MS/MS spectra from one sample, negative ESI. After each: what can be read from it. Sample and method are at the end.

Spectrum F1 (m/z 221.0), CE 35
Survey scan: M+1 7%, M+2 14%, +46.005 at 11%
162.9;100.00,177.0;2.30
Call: Best ion formula, uncertain: C8H5Cl2O3-. The selected precursor is its M+2 isotope peak. Elutes at 273 s.

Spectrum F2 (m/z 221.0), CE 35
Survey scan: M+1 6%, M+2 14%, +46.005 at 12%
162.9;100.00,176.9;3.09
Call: Best ion formula, uncertain: C8H5Cl2O3-. The selected precursor is its M+2 isotope peak. Elutes at 280 s.

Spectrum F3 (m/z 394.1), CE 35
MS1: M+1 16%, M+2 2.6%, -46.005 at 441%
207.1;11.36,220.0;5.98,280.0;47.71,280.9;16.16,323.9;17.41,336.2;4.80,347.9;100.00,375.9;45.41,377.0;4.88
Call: Best ion formula, uncertain: C17H20N3O6S-. This ion alone may not settle the call. Elutes at 279 s.

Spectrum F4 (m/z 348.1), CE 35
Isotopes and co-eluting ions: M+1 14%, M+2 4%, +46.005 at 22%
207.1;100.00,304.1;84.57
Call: Tentatively Ampicillin, CC1(C)SC2C(NC(=O)C(N)c3ccccc3)C(=O)N2C1C(=O)O or a related isomer (C16H19N3O4S, [M-H]-). This scan alone may not settle the call. Elutes at 274 s.
Candidates for C16H19N3O4S [M-H]-, with the chance of each: Ampicillin, CC1(C)SC2C(NC(=O)C(N)c3ccccc3)C(=O)N2C1C(=O)O, p=0.56; CC1(C)SC2CN(NC(=O)Cc3ccccc3)C(=O)N2C1C(=O)O, p=0.06; Penicillin T, CC1(C)SC2C(NC(=O)Cc3ccc(N)cc3)C(=O)N2C1C(=O)O, p=0.06; cephradine, CC1=C(C(=O)O)N2C(=O)C(NC(=O)C(N)C3=CCC=CC3)C2SC1, p=0.04; something else, p=0.28

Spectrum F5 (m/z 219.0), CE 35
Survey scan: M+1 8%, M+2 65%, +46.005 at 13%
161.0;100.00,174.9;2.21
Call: Best ion formula, uncertain: C8H5Cl2O3-. Elutes at 276 s.

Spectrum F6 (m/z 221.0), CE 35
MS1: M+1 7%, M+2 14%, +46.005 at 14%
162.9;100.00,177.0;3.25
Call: Best ion formula, uncertain: C8H5Cl2O3-. The selected precursor is its M+2 isotope peak. Elutes at 275 s.

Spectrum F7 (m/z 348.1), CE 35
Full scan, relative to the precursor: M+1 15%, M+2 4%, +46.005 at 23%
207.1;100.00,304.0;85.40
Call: Tentatively Ampicillin, CC1(C)SC2C(NC(=O)C(N)c3ccccc3)C(=O)N2C1C(=O)O or a related isomer (C16H19N3O4S, [M-H]-). This scan alone may not settle the call. Elutes at 278 s.
Candidates for C16H19N3O4S [M-H]-, with the chance of each: Ampicillin, CC1(C)SC2C(NC(=O)C(N)c3ccccc3)C(=O)N2C1C(=O)O, p=0.56; CC1(C)SC2CN(NC(=O)Cc3ccccc3)C(=O)N2C1C(=O)O, p=0.06; Penicillin T, CC1(C)SC2C(NC(=O)Cc3ccc(N)cc3)C(=O)N2C1C(=O)O, p=0.06; cephradine, CC1=C(C(=O)O)N2C(=O)C(NC(=O)C(N)C3=CCC=CC3)C2SC1, p=0.04; something else, p=0.28

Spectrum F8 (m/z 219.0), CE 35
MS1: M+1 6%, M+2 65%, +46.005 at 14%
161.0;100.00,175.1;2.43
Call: Best ion formula, uncertain: C8H5Cl2O3-. Elutes at 278 s.

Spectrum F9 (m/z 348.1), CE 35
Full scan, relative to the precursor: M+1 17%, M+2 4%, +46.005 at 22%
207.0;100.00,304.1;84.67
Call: Tentatively Ampicillin, CC1(C)SC2C(NC(=O)C(N)c3ccccc3)C(=O)N2C1C(=O)O or a related isomer (C16H19N3O4S, [M-H]-). This scan alone may not settle the call. Elutes at 273 s.
Candidates for C16H19N3O4S [M-H]-, with the chance of each: Ampicillin, CC1(C)SC2C(NC(=O)C(N)c3ccccc3)C(=O)N2C1C(=O)O, p=0.56; CC1(C)SC2CN(NC(=O)Cc3ccccc3)C(=O)N2C1C(=O)O, p=0.06; Penicillin T, CC1(C)SC2C(NC(=O)Cc3ccc(N)cc3)C(=O)N2C1C(=O)O, p=0.06; cephradine, CC1=C(C(=O)O)N2C(=O)C(NC(=O)C(N)C3=CCC=CC3)C2SC1, p=0.04; something else, p=0.28

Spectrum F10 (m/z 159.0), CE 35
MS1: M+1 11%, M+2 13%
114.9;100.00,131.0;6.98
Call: Likely inorganic or metal-containing ion. This scan alone may not settle the call. Elutes at 280 s.

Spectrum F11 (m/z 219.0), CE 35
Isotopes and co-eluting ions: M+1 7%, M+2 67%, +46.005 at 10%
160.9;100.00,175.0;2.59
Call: Best ion formula, uncertain: C8H5Cl2O3-. This scan alone may not settle the call. Elutes at 273 s.

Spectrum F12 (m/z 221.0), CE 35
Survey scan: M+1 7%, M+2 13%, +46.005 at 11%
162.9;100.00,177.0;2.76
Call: Best ion formula, uncertain: C8H5Cl2O3-. The selected precursor is its M+2 isotope peak. Elutes at 271 s.

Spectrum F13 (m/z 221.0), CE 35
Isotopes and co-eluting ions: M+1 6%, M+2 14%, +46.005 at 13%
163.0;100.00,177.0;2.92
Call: Best ion formula, uncertain: C8H5Cl2O3-. The selected precursor is its M+2 isotope peak. Elutes at 277 s.

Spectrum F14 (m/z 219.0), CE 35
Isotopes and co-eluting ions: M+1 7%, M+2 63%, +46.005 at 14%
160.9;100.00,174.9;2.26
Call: Best ion formula, uncertain: C8H5Cl2O3-. This scan alone may not settle the call. Elutes at 275 s.

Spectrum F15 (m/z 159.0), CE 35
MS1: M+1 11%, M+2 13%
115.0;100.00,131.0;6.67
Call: Likely inorganic or metal-containing ion. This scan alone may not settle the call. Elutes at 281 s.

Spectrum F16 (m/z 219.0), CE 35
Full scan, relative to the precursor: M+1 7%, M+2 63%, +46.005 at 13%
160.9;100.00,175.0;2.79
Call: Best ion formula, uncertain: C8H5Cl2O3-. This scan alone may not settle the call. Elutes at 280 s.

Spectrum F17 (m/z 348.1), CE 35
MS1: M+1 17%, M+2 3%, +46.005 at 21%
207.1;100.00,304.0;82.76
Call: Best ion formula, uncertain: C16H18N3O4S-. This scan alone may not settle the call. Elutes at 280 s.

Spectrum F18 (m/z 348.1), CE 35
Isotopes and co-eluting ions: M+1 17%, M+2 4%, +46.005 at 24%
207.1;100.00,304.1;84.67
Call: Best ion formula, uncertain: C16H18N3O4S-. This scan alone may not settle the call. Elutes at 276 s.

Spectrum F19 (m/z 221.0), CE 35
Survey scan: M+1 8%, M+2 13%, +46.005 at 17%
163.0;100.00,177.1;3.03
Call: Best ion formula, uncertain: C8H5Cl2O3-. The selected precursor is its M+2 isotope peak. Elutes at 278 s.

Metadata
Listed for the study as a whole: Jatropha curcas, blank sample
MS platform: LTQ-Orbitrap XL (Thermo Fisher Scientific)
Sample metadata: isolate: KDRI2022_SE15_JC0002; dev stage: stage 2; organism: Jatropha curcas
Study: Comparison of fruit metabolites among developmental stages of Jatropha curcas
